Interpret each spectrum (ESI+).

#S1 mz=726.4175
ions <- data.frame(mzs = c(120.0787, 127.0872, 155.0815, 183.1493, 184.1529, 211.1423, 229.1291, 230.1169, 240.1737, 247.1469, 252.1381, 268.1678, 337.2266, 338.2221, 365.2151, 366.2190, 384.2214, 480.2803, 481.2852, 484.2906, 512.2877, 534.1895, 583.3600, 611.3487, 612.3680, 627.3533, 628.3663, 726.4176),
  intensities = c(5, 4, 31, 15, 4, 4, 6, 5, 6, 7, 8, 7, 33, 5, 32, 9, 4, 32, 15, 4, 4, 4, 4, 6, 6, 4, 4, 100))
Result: No confident match or formula. Retention 3.5 min.

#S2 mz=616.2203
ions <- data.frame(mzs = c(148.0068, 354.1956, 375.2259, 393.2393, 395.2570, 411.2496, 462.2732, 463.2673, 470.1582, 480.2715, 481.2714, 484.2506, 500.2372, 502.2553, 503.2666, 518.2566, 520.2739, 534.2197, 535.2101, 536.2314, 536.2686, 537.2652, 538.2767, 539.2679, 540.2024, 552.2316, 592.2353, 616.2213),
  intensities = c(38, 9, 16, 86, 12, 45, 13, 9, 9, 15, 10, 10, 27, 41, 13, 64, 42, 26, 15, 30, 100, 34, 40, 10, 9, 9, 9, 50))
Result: Likely formula C26H43NO10S2 ([M+Na]+, ion C26H43NNaO10S2+). Class: Steroids and steroid derivatives. This scan alone may not settle the call. Estimated probability 0.77. Retention 3.6 min.
Assigned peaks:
  616.2213 C26H43NNaO10S2+ precursor
  537.2652 C26H42NaO10+ (loss of HNS2)
  536.2686 C26H43NNaO7S+ (loss of SO3)
  520.2739 C26H43NNaO6S+ (loss of O4S)
  518.2566 C26H41NNaO6S+ (loss of H2O4S)
  480.2715 C24H43NNaO5S+
  462.2732 C22H40NO9+
  148.0068 C4H6NO3S+

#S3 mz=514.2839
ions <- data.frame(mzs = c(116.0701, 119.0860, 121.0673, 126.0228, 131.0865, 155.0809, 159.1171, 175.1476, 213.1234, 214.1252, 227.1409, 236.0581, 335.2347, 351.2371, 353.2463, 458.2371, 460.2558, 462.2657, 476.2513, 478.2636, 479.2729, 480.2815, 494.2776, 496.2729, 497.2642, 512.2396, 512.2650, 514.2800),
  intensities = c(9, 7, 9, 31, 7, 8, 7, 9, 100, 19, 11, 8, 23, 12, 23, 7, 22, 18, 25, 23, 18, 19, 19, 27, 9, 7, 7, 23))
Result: Tentative composition C26H44NO7S+. Retention 3.6 min.

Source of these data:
Sample origin: Mus musculus
Instrument: maXis
Preparation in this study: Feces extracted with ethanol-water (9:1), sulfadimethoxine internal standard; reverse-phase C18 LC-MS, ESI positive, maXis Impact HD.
Sample: method: reverse phase C18, ESI positive, maXis Impact HD; treatment: high-fat diet; health: NASH, obesity, ABX; antibiotics: ampicillin, vancomycin, neomycin, metronidazole; strain: C57Bl/6; material: feces; time: 6 months; extract: ethanol-water (9:1)
Project: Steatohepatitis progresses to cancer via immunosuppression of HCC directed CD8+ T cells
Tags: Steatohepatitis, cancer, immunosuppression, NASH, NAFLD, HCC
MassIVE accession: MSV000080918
